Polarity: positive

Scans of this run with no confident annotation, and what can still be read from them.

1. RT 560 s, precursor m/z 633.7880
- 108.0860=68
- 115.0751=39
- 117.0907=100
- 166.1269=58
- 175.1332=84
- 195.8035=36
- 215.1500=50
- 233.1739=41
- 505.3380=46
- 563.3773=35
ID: Small ions: 117.0907 C6H13O2+, 115.0751 C6H11O2+. No formula scored well. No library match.

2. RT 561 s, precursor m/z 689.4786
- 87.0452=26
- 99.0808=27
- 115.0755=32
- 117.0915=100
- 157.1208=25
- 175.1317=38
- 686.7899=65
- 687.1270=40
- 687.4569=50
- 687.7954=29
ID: Small ions: 117.0915 C6H13O2+, 115.0755 C6H11O2+, 99.0808 C6H11O+. No formula scored well. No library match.

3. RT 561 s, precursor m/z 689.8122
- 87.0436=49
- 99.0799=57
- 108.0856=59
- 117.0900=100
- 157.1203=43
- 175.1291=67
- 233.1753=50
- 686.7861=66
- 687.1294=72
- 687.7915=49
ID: Small ions: 87.0436 C4H7O2+. No formula scored well. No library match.

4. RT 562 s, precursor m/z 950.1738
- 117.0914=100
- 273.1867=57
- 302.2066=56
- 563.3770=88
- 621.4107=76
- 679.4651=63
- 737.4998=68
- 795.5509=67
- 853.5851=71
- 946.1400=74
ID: Small ions: 117.0914 C6H13O2+. No formula scored well. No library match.

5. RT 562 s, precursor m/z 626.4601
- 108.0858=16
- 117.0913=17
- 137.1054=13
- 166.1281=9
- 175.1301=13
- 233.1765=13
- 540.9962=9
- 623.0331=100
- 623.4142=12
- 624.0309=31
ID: Small ions: 117.0913 C6H13O2+. No formula scored well. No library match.

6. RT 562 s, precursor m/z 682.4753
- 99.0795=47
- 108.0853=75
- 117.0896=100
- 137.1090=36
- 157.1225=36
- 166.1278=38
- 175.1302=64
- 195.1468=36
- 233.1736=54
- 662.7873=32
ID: Small ions: 157.1225 C9H17O2+. No formula scored well. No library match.

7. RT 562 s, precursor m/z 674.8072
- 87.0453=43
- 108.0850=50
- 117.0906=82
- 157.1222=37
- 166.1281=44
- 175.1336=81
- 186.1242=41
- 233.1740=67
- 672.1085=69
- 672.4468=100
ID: Small ions: 157.1222 C9H17O2+, 117.0906 C6H13O2+. No formula scored well. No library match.

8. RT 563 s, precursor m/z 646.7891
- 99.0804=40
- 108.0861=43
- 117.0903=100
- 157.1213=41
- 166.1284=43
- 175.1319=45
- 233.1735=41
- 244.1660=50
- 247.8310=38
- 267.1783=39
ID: Small ions: 99.0804 C6H11O+. No formula scored well. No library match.

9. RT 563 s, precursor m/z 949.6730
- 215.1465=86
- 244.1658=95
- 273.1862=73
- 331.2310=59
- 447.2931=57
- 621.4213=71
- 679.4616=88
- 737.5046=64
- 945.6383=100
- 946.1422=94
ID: No formula scored well. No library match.

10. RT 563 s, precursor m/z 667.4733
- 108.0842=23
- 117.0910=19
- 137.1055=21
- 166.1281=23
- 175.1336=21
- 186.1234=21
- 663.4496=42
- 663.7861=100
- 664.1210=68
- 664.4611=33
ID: Small ions: 117.0910 C6H13O2+. No formula scored well. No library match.

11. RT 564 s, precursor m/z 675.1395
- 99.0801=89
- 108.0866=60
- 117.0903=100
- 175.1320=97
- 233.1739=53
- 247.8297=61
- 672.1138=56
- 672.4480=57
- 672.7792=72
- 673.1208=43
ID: Small ions: 99.0801 C6H11O+. No formula scored well. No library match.

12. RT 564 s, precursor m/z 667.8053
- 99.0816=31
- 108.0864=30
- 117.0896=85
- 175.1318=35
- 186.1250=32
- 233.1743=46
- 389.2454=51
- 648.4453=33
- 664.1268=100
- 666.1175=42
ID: No formula scored well. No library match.

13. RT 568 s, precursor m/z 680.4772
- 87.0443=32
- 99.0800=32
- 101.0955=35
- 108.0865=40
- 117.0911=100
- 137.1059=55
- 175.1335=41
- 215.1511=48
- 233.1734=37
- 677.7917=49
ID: Small ions: 117.0911 C6H13O2+, 99.0800 C6H11O+, 87.0443 C4H7O2+. No formula scored well. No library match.

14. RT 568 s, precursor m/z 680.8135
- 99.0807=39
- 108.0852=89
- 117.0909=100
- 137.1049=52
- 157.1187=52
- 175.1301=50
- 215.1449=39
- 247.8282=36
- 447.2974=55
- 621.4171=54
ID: Small ions: 117.0909 C6H13O2+, 99.0807 C6H11O+. No formula scored well. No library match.

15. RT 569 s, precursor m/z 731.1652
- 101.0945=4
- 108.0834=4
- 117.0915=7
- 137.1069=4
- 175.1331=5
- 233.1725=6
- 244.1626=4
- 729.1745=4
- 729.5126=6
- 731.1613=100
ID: Small ions: 137.1069 C8H13N2+, 117.0915 C6H13O2+. No formula scored well. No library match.

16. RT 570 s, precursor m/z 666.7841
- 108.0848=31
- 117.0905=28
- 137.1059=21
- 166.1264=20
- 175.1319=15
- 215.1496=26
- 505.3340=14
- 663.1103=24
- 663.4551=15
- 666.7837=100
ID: No formula scored well. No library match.

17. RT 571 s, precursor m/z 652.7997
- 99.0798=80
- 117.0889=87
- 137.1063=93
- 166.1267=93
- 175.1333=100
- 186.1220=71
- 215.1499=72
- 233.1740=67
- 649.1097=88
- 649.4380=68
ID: No formula scored well. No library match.

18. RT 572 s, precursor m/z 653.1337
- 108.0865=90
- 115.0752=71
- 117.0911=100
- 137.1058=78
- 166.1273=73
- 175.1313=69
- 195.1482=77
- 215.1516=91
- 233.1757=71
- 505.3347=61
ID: Small ions: 117.0911 C6H13O2+, 115.0752 C6H11O2+. No formula scored well. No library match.

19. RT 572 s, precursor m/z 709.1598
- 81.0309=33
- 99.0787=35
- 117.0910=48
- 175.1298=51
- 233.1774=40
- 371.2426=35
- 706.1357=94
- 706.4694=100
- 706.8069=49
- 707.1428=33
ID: Small ions: 117.0910 C6H13O2+. No formula scored well. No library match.

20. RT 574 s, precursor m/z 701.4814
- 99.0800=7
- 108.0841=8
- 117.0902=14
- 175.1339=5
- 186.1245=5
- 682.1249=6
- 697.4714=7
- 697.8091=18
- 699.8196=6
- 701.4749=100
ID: Small ions: 99.0800 C6H11O+. No formula scored well. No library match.

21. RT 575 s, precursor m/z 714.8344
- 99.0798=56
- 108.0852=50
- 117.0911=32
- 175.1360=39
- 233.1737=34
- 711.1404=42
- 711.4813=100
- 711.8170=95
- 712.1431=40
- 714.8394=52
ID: Small ions: 117.0911 C6H13O2+. No formula scored well. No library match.

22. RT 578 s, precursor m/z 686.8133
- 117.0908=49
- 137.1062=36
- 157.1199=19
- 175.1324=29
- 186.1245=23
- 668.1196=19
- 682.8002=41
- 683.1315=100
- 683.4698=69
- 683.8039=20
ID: Small ions: 117.0908 C6H13O2+. No formula scored well. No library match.

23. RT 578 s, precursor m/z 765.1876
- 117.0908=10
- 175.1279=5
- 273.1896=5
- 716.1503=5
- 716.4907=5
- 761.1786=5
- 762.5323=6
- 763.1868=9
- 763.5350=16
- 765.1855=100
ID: Ion formula probably C32H38NaO20+. A better scan would help confirm this.

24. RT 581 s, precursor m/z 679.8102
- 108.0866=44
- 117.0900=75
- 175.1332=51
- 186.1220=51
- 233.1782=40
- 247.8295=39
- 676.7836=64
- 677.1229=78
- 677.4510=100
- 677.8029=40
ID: No formula scored well. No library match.

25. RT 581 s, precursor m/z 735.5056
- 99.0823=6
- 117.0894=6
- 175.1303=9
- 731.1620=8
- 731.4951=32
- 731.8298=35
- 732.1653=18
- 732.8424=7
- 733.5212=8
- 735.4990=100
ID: Ion formula probably C42H71O10+. A better scan would help confirm this.

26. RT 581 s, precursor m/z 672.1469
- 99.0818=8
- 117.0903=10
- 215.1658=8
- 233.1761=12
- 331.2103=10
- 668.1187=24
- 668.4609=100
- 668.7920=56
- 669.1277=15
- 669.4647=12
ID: No formula scored well. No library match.

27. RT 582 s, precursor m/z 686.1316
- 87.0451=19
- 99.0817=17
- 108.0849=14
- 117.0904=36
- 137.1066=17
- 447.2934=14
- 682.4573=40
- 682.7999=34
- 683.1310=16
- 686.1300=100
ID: Small ions: 137.1066 C8H13N2+. No formula scored well. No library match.

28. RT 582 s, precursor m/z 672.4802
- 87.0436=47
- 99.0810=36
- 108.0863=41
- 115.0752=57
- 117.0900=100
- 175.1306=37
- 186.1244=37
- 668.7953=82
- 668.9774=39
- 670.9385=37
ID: Small ions: 115.0752 C6H11O2+, 87.0436 C4H7O2+. No formula scored well. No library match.

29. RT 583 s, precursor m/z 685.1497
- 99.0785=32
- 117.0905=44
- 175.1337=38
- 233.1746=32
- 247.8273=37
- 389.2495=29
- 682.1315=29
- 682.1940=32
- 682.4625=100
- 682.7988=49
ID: Small ions: 117.0905 C6H13O2+. No formula scored well. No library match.

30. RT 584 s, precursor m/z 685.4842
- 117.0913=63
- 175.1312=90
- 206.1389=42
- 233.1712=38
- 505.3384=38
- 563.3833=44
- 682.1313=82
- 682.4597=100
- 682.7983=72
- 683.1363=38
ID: Small ions: 117.0913 C6H13O2+. No formula scored well. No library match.

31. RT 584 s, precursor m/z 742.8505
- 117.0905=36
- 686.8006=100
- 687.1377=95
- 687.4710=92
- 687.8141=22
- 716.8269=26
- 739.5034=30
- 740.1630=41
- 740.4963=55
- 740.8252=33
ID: No formula scored well. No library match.

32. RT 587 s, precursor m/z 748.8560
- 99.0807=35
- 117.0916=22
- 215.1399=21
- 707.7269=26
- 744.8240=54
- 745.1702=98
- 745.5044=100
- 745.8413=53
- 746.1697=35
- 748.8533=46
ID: Small ions: 99.0807 C6H11O+. No formula scored well. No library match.

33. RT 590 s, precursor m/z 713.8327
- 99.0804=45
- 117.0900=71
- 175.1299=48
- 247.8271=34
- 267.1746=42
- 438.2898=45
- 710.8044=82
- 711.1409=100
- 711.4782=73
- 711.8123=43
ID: Small ions: 99.0804 C6H11O+. No formula scored well. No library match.

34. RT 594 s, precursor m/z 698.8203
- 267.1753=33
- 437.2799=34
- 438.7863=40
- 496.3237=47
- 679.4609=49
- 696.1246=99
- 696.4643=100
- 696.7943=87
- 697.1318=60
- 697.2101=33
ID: No formula scored well. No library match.
